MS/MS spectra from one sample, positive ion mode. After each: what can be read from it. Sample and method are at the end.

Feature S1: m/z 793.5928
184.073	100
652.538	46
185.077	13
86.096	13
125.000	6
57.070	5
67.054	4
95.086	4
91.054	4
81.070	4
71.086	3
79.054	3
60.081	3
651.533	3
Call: Probably PC O-38:6, C46H82NO7P, as [M+H]+. What was isolated is the M+1 isotope of that ion. Estimated probability 0.75. tR 161 s.

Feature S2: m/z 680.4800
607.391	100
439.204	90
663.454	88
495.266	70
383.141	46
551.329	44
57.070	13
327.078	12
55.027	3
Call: Neutral losses: NH3 to 663.454. [M+NH4]+ of C42H63O4P, probably Tris(2,4-di-tert-butylphenyl)phosphate, CC(C)(C)c1ccc(OP(=O)(Oc2ccc(C(C)(C)C)cc2C(C)(C)C)Oc2ccc(C(C)(C)C)cc2C(C)(C)C)c(C(C)(C)C)c1. Likely class: Organic phosphoric acids and derivatives. Estimated probability 0.73. tR 154 s.
Structure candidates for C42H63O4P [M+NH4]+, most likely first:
73% Tris(2,4-di-tert-butylphenyl)phosphate, CC(C)(C)c1ccc(OP(=O)(Oc2ccc(C(C)(C)C)cc2C(C)(C)C)Oc2ccc(C(C)(C)C)cc2C(C)(C)C)c(C(C)(C)C)c1
27% other

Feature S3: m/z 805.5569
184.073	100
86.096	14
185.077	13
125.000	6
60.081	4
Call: Tentative composition C44H80NNaO8P+. What was isolated is the M+1 isotope of that ion. Estimated probability 0.61. tR 162 s.

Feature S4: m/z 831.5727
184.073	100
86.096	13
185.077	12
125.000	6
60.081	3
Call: Tentative composition C46H82NNaO8P+. What was isolated is the M+1 isotope of that ion. Estimated probability 0.56. tR 159 s.

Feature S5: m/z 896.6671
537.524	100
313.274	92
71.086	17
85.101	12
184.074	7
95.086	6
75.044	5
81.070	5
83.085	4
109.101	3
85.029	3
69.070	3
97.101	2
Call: By mass alone: 95.086 C7H11+, 85.101 C6H13+, 71.086 C5H11+. No formula scored well. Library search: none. tR 152 s.

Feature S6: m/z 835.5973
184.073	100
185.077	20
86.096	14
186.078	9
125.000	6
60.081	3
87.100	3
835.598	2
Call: Tentative composition C47H84N2O8P+. Another ion of the same compound would help confirm this. Estimated probability 0.69. tR 160 s.

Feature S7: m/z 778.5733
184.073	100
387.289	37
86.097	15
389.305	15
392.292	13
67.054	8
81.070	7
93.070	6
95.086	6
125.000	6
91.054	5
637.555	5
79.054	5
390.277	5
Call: Tentative composition C45H81NO7P+. Likely class: Glycerophospholipids. Estimated probability 0.76. tR 166 s.

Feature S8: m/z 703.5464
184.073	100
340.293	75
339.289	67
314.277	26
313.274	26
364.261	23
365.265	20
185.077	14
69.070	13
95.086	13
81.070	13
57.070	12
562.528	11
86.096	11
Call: Neutral losses: C2H8NO4P to 562.528. Composition C39H77NO7P+; not identified further. Likely class: Glycerophospholipids. What was isolated is the M+1 isotope of that ion. Estimated probability 0.97. tR 170 s.

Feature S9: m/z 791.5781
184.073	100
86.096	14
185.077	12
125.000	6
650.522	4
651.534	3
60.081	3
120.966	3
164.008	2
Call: Probably PC O-38:7, C46H80NO7P, as [M+H]+. What was isolated is the M+1 isotope of that ion. Estimated probability 0.79. tR 158 s.

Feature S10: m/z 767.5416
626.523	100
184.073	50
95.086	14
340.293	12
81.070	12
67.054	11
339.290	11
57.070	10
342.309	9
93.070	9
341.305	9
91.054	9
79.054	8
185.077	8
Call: Neutral losses: C2H8NO4P to 626.523. Composition C43H77NO8P+; not identified further. What was isolated is the M+1 isotope of that ion. tR 157 s.

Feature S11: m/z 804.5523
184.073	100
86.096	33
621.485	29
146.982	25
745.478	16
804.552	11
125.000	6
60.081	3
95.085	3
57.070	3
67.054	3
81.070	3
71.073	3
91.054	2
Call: Neutral losses: C3H9N to 745.478. Main product ions: 745.478 C41H71NaO8P+, 146.982 C2H5NaO4P+, 86.096 C5H12N+. Tentative composition C44H80NNaO8P+. Likely class: Glycerophospholipids. Estimated probability 0.88. tR 171 s.

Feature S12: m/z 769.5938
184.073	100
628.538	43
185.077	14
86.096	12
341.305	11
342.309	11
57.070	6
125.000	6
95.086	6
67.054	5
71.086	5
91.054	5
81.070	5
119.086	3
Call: Probably PC O-36:4, C44H82NO7P, as [M+H]+. What was isolated is the M+1 isotope of that ion. Estimated probability 0.79. tR 170 s.

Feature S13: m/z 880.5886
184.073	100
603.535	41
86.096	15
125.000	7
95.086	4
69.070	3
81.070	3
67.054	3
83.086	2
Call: Composition C45H87NO13P+; not identified further. Likely class: Glycerophospholipids. A better scan would help confirm this. Estimated probability 0.93. tR 151 s.

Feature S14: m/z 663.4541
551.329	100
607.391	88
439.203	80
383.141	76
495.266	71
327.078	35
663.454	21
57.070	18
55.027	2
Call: Neutral losses: C4H8 to 607.391. Candidate ion formulas, none certain: C42H64O4P+ 0.58. If right, neutral C42H63O4P, [M+H]+. Assuming C42H64O4P+: assigned ions: 607.391 C38H56O4P+, 551.329 C34H48O4P+, 439.203 C26H32O4P+. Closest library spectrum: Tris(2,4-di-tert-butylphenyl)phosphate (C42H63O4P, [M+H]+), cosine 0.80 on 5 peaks; too weak to name it. tR 167 s.

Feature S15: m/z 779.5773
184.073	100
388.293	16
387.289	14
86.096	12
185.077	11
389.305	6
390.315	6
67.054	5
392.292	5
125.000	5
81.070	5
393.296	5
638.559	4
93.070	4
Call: Probably PE O-40:6, C45H80NO7P, as [M+H]+. What was isolated is the M+1 isotope of that ion. Estimated probability 0.78. tR 165 s.

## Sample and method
Instrument: Q Exactive HF
Preparation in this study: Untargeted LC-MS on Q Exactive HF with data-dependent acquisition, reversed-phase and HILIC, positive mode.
Sample: method: HILIC, positive mode, DDA; run type: pooled QC
Dataset: Metabolomics Workbench ST001429 - GNPS MYC regulates ribosome biogenesis and mitochondrial gene expression programs through its interaction with Host Cell Factor-1
Repository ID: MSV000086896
